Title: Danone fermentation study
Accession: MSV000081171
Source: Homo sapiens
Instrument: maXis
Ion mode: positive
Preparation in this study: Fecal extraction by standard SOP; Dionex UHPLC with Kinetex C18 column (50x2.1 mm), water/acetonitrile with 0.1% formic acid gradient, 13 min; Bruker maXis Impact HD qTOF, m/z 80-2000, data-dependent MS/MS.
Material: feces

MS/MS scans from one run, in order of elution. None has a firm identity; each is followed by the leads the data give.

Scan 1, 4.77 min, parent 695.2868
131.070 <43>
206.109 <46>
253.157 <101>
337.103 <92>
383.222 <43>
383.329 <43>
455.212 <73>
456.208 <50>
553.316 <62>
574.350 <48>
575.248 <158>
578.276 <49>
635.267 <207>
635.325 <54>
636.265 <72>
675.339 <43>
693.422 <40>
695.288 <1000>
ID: Composition C32H48NaO15+; not identified further. A better scan would help confirm this.

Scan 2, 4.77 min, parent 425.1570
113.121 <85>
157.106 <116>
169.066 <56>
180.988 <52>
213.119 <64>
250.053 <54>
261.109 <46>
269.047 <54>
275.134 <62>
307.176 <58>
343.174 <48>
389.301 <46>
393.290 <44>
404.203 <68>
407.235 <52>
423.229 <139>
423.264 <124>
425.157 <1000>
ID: Ion formula probably C22H26NaO7+. A better scan would help confirm this.

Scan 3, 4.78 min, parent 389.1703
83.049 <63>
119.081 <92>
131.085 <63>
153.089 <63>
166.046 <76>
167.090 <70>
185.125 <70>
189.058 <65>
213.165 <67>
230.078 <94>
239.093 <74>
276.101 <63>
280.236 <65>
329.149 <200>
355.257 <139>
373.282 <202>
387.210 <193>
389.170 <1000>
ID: Neutral losses: C2H4O2 to 329.149. Low-mass fragments fit 119.081 C4H11N2O2+, 83.049 C5H7O+. No formula scored well. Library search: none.

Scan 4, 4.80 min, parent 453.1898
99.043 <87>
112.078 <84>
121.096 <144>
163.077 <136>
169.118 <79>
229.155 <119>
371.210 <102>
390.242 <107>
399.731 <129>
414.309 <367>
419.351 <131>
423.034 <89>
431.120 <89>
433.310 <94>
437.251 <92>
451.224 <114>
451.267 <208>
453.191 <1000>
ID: Low-mass fragments fit 121.096 C4H13N2O2+. No formula scored well. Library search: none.

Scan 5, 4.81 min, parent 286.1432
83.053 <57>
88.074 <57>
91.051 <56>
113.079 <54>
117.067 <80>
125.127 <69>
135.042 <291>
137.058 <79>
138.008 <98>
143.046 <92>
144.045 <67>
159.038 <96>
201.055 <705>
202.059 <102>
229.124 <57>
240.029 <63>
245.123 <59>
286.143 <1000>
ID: Composition C17H20NO3+; not identified further.

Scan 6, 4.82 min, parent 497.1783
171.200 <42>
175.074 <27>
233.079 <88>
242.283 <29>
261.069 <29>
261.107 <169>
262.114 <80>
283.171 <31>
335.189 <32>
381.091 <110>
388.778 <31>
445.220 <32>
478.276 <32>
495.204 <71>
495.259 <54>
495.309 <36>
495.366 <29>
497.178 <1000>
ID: Ion formula probably C25H30NaO9+. A better scan would help confirm this.

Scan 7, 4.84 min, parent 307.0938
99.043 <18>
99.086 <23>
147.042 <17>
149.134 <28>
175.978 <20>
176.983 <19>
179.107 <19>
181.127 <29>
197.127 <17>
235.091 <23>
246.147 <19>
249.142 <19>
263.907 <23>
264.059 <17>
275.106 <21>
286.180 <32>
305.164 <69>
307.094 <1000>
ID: Ion formula probably C17H16NaO4+. A better scan would help confirm this.

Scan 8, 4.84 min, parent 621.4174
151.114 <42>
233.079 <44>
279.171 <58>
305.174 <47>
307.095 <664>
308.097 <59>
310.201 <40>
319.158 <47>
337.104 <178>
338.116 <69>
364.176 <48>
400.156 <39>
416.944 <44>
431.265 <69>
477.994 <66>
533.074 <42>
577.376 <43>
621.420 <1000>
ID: Ion formula probably C30H62NaO11+. Another ion of the same compound would help confirm this.

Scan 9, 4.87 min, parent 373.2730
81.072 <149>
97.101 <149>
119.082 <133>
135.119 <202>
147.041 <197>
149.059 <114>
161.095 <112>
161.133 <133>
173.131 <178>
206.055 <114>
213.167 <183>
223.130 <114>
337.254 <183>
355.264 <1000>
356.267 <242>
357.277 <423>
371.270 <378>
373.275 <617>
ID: Composition C24H37O3+; not identified further.

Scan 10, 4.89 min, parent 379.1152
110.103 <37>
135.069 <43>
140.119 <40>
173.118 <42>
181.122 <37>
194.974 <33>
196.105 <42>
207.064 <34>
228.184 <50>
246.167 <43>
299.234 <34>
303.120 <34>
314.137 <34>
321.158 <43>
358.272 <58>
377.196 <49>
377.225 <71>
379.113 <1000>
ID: Ion formula probably C20H20NaO6+. A better scan would help confirm this.

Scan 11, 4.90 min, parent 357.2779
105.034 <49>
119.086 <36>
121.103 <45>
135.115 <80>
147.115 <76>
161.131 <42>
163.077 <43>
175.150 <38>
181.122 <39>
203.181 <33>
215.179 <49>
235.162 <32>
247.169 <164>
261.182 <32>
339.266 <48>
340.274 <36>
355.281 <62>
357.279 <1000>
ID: Ion formula probably C24H37O2+.

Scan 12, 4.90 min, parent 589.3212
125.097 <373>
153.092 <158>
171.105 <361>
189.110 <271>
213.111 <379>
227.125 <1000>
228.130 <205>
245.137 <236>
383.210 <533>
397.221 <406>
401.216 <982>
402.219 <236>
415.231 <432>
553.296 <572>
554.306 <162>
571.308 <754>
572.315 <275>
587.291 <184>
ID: Composition C29H49O12+; not identified further.

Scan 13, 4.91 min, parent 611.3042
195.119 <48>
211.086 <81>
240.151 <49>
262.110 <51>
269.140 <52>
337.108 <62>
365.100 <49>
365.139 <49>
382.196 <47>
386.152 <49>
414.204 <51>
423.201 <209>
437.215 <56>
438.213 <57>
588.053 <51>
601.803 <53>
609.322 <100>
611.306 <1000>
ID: Composition C29H48NaO12+; not identified further. A better scan would help confirm this.

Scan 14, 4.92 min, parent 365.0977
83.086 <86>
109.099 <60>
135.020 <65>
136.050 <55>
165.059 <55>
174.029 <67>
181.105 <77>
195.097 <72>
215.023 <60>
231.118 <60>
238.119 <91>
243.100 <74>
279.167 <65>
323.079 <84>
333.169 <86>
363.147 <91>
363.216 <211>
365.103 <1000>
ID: Ion formula probably C19H18NaO6+. A better scan would help confirm this.

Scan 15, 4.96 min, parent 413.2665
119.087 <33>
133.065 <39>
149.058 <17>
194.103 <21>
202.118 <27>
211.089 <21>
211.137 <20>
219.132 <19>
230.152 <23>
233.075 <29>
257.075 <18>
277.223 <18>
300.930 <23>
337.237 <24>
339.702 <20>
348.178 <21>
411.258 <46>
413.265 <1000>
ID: Composition C24H38NaO4+; not identified further. A better scan would help confirm this.

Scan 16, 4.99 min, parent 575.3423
125.096 <402> [C8H13O+]
171.101 <359> [C9H15O3+]
189.112 <646> [C9H17O4+]
227.126 <787>
245.138 <336> [C12H21O5+]
261.110 <316>
337.103 <834>
365.136 <213>
369.224 <539>
370.232 <202>
387.237 <941> [C20H35O7+ loss of C9H16O4]
388.239 <352>
397.219 <217>
415.231 <755> [C21H35O8+ loss of C8H16O3]
416.234 <187>
539.321 <663> [C29H47O9+ loss of 2 H2O]
557.332 <1000> [C29H49O10+ loss of H2O]
558.336 <429>
ID: Ion formula probably C29H51O11+.

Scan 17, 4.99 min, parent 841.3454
117.068 <34>
129.070 <23> [C10H9+]
147.083 <31>
180.093 <44> [C14H12+•]
193.099 <25>
221.130 <36>
279.175 <87> [C20H23O+]
339.196 <53> [C22H27O3+]
421.200 <23> [C26H29O5+]
481.217 <33>
541.231 <44>
601.260 <52> [C30H42NaO11+]
661.282 <61> [C32H46NaO13+ loss of C6H12O6]
662.282 <44>
721.298 <80>
781.328 <192> [C38H53O17+ loss of H5NaO2]
782.315 <40>
841.345 <1000> [C38H58NaO19+ (precursor)]
ID: Ion formula probably C38H58NaO19+. A better scan would help confirm this.

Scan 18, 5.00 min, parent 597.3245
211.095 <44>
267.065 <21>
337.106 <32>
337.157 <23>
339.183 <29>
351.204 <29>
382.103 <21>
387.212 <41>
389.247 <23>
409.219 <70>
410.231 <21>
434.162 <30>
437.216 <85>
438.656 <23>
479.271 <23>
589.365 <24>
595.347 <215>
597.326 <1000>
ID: Composition C29H50NaO11+; not identified further. A better scan would help confirm this.

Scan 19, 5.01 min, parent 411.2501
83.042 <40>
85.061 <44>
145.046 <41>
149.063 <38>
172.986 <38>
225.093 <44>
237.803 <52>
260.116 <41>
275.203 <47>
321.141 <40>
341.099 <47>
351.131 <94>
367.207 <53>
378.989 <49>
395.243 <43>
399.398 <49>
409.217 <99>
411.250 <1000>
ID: Ion formula probably C24H36NaO4+. A better scan would help confirm this.

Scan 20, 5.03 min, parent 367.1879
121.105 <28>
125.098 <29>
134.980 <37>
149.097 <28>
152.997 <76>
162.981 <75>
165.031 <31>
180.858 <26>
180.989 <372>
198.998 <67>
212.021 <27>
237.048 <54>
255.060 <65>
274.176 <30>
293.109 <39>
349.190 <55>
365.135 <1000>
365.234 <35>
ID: Ion formula probably C16H32O7P+. A better scan would help confirm this. Some main peaks are unassigned, so the spectrum may be mixed.

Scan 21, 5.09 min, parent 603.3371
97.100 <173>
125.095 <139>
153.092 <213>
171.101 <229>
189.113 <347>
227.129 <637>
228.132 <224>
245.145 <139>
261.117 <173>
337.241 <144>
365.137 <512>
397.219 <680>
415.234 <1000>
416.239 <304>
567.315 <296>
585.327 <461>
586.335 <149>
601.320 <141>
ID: Composition C30H51O12+; not identified further. A better scan would help confirm this.

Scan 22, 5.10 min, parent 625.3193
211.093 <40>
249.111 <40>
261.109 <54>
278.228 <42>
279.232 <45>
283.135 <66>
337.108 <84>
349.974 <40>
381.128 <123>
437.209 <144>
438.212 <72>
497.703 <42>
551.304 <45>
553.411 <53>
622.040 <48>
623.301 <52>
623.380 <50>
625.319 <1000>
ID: Ion formula probably C30H50NaO12+. A better scan would help confirm this.

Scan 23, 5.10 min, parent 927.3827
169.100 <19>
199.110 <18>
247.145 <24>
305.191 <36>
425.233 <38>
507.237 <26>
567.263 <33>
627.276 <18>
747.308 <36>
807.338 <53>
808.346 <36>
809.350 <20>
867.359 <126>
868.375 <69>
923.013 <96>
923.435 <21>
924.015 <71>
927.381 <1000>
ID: Ion formula probably C42H64NaO21+.

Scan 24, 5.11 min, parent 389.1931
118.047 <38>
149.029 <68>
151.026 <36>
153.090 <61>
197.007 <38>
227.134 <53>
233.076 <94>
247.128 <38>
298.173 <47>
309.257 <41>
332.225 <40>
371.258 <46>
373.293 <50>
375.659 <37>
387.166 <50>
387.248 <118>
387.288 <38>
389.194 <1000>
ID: Ion formula probably C20H30NaO6+.

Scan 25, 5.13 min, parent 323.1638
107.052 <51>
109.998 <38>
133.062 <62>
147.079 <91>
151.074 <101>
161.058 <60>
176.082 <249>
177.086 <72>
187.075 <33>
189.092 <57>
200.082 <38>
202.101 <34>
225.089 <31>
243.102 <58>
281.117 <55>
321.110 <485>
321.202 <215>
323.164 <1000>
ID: Composition C21H23O3+; not identified further. A better scan would help confirm this.
